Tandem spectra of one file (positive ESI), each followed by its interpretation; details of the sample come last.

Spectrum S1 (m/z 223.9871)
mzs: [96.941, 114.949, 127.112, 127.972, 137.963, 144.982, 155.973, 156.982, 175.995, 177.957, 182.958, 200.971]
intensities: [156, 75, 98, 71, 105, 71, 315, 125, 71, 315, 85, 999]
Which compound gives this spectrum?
Likely inorganic or metal-containing ion. Confidence 0.80. Retention time: 12.2 min.

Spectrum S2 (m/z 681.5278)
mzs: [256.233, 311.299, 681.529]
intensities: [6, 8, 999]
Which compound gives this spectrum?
Best ion formula, uncertain: C38H74NaO8+. This ion alone may not settle the call. Retention time: 8.7 min.

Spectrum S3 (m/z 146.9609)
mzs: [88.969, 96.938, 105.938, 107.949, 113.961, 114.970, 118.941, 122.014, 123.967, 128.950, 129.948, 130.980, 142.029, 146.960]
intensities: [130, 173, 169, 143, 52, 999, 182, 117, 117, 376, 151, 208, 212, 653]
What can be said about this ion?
Likely inorganic or metal-containing ion. Confidence 0.65. Retention time: 10.6 min.

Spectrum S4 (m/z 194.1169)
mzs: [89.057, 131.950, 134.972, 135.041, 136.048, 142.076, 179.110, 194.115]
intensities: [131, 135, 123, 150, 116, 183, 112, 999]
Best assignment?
Best ion formula, uncertain: C11H16NO2+. A better scan would help confirm this. Retention time: 11.4 min.

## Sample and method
Source: Homo sapiens
Acquired on: maXis
Extract: 90% ethanol-water
Material: feces (swab extract)
Study: AMG Veg 500 09222016
Accession: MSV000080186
